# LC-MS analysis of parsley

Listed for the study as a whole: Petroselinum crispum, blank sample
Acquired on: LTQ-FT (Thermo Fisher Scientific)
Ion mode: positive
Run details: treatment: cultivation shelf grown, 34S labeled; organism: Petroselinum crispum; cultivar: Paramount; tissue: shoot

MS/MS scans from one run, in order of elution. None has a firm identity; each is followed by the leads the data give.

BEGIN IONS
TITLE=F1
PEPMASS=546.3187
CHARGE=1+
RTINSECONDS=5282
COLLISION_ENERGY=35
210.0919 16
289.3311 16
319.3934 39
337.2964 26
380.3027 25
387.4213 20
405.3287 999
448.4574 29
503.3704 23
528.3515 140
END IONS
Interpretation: Candidate ion formulas, none certain: C27H49NO8P+ (44% of fragment height). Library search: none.

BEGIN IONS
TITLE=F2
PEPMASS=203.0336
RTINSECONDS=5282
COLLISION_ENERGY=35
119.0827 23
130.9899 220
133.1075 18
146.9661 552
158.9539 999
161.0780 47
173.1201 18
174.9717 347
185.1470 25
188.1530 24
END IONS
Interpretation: Likely inorganic or metal-containing ion. Confidence 0.80.

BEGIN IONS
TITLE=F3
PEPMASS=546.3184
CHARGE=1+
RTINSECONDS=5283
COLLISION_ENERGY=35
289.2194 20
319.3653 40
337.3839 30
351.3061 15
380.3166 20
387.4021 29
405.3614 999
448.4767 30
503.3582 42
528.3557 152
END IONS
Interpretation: Candidate ion formulas, none certain: C27H49NO8P+ (45% of fragment height). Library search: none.

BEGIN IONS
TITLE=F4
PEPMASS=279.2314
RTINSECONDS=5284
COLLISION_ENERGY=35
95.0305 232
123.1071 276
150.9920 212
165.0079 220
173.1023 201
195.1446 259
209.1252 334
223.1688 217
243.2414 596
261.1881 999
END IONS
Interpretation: Mass differences fit C4H8 to 223.1688. Best ion formula, uncertain: C18H31O2+. Much of the strong signal is not assigned to this ion.

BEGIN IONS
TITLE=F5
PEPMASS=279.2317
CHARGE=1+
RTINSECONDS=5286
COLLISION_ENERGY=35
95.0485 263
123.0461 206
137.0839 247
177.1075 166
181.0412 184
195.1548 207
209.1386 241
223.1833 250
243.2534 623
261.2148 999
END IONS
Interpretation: Best ion formula, uncertain: C18H31O2+. A better scan would help confirm this. Much of the strong signal is not assigned to this ion.

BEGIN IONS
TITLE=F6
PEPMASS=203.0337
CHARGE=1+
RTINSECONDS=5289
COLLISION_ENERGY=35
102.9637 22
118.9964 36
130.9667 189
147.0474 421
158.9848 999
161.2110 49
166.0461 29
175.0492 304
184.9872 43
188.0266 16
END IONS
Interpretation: Likely inorganic or metal-containing ion. A better scan would help confirm this. Confidence 0.78.

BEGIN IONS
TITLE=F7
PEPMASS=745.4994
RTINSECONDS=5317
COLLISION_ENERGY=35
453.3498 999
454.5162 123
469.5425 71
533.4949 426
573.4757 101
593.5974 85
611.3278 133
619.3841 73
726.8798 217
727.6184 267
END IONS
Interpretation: Candidate ion formulas, none certain: C38H75NaO10P+ (39% of fragment height). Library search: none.

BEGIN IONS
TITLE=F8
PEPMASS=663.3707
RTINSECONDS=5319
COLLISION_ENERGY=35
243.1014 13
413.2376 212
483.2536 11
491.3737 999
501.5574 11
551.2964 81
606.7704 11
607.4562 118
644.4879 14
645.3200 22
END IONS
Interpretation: Candidate ion formulas, none certain: C34H56NaO11+ (68% of fragment height). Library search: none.

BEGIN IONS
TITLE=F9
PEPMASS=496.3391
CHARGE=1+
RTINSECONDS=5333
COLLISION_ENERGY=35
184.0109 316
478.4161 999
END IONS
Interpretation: Best ion formula, uncertain: C24H51NO7P+. A better scan would help confirm this. Much of the strong signal is not assigned to this ion.

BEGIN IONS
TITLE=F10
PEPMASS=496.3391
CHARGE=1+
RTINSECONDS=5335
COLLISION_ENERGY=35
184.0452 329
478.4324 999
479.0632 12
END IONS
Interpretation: Best ion formula, uncertain: C24H51NO7P+. A better scan would help confirm this. Much of the strong signal is not assigned to this ion.

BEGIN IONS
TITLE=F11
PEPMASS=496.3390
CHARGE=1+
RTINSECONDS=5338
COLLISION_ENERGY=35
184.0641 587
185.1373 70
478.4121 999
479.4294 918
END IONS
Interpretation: Best ion formula, uncertain: C24H51NO7P+. A better scan would help confirm this. Much of the strong signal is not assigned to this ion.

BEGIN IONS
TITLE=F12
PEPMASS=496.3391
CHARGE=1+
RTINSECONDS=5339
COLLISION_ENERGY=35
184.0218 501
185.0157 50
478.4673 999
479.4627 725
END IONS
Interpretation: Best ion formula, uncertain: C24H51NO7P+. A better scan would help confirm this. Much of the strong signal is not assigned to this ion.

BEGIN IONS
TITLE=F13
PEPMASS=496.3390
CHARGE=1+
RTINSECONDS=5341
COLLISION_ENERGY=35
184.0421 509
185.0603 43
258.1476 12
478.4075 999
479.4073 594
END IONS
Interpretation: Best ion formula, uncertain: C24H51NO7P+. A better scan would help confirm this. Much of the strong signal is not assigned to this ion.

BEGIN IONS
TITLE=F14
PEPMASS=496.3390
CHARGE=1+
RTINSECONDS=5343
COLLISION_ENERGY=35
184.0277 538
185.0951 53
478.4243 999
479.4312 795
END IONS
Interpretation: Best ion formula, uncertain: C24H51NO7P+. A better scan would help confirm this. Much of the strong signal is not assigned to this ion.

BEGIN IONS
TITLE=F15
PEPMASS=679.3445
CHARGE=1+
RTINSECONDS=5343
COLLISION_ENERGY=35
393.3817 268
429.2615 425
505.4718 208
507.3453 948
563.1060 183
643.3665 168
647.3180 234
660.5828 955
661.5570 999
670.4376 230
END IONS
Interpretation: Mass differences fit CH4O to 647.3180, HCl to 643.3665. Formula: undetermined. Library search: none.

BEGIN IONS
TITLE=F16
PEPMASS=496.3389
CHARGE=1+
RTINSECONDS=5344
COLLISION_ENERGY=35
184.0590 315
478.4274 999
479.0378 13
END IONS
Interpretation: Best ion formula, uncertain: C24H51NO7P+. A better scan would help confirm this. Much of the strong signal is not assigned to this ion.

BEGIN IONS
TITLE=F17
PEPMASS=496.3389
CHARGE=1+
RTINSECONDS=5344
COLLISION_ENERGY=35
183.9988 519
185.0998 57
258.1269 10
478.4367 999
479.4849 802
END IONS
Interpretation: Best ion formula, uncertain: C24H51NO7P+. A better scan would help confirm this. Much of the strong signal is not assigned to this ion.

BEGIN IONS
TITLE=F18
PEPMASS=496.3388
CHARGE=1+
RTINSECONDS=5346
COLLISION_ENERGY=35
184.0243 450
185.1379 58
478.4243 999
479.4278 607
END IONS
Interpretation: Best ion formula, uncertain: C24H51NO7P+. A better scan would help confirm this. Much of the strong signal is not assigned to this ion.

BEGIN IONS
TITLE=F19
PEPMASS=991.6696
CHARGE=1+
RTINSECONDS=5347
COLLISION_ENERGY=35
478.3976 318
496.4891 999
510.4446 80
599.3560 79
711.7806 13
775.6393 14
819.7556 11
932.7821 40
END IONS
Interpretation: Best ion formula, uncertain: C48H101N2O14P2+. Another ion of the same compound would help confirm this. Confidence 0.59.

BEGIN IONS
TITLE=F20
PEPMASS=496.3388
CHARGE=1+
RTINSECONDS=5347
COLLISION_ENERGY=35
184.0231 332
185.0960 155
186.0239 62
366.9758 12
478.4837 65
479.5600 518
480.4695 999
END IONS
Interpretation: Best ion formula, uncertain: C24H51NO7P+. Much of the strong signal is not assigned to this ion.

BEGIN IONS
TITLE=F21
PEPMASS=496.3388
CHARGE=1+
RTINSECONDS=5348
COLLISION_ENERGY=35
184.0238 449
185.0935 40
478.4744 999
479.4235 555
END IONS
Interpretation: Best ion formula, uncertain: C24H51NO7P+. A better scan would help confirm this. Much of the strong signal is not assigned to this ion.

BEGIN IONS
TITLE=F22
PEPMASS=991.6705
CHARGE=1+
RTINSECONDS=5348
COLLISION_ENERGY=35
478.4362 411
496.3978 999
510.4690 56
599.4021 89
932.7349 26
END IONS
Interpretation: Tentatively the lipid LPC 16:0 (C24H50NO7P, [2M+H]+). Another ion of the same compound would help confirm this. Confidence 0.50.

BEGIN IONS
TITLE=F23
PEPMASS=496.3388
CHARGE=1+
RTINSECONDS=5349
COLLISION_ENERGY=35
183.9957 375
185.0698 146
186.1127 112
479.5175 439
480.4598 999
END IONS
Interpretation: Best ion formula, uncertain: C24H51NO7P+. A better scan would help confirm this. Much of the strong signal is not assigned to this ion.

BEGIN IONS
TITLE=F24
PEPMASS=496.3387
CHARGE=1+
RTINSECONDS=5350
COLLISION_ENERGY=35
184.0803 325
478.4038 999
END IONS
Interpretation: Best ion formula, uncertain: C24H51NO7P+. Much of the strong signal is not assigned to this ion.

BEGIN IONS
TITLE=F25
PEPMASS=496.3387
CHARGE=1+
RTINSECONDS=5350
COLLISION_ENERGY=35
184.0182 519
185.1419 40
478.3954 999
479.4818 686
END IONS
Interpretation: Best ion formula, uncertain: C24H51NO7P+. A better scan would help confirm this. Much of the strong signal is not assigned to this ion.

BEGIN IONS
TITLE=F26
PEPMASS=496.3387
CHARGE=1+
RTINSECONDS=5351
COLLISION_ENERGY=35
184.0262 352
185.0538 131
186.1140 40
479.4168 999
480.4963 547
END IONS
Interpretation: Best ion formula, uncertain: C24H51NO7P+. A better scan would help confirm this. Much of the strong signal is not assigned to this ion.

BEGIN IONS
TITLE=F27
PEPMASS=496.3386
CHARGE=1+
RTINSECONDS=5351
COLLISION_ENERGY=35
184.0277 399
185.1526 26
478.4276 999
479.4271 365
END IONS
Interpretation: Best ion formula, uncertain: C24H51NO7P+. A better scan would help confirm this. Much of the strong signal is not assigned to this ion.

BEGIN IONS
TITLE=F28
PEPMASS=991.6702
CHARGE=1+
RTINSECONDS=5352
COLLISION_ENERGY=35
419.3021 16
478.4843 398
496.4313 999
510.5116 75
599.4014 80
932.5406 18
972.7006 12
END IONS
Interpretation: Tentatively the lipid LPC 16:0 (C24H50NO7P, [2M+H]+). Another ion of the same compound would help confirm this. Confidence 0.51.

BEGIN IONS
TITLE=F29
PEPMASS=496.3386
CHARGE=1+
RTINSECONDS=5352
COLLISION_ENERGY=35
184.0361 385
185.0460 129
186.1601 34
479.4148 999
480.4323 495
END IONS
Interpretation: Best ion formula, uncertain: C24H51NO7P+. A better scan would help confirm this. Much of the strong signal is not assigned to this ion.

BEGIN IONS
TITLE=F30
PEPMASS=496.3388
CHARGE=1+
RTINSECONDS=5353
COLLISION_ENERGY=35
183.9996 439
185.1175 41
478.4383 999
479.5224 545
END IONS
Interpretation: Best ion formula, uncertain: C24H51NO7P+. A better scan would help confirm this. Much of the strong signal is not assigned to this ion.

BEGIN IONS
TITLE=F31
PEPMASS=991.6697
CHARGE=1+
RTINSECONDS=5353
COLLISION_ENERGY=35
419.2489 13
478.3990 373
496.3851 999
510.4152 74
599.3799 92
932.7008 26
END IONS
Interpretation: Best ion formula, uncertain: C48H101N2O14P2+. Another ion of the same compound would help confirm this. Confidence 0.61.

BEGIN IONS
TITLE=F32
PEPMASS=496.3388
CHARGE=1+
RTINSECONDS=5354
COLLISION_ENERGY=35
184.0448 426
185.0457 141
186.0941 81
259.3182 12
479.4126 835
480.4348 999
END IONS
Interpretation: Best ion formula, uncertain: C24H51NO7P+. A better scan would help confirm this. Much of the strong signal is not assigned to this ion.

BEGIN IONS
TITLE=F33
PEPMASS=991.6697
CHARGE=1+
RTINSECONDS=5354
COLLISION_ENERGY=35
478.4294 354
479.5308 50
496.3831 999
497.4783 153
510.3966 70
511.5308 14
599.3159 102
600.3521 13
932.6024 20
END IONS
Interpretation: Best ion formula, uncertain: C48H101N2O14P2+. Another ion of the same compound would help confirm this. Confidence 0.56.

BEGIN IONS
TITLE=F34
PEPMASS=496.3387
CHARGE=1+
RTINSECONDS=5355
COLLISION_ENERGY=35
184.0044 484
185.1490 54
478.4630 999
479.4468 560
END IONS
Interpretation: Best ion formula, uncertain: C24H51NO7P+. A better scan would help confirm this. Much of the strong signal is not assigned to this ion.
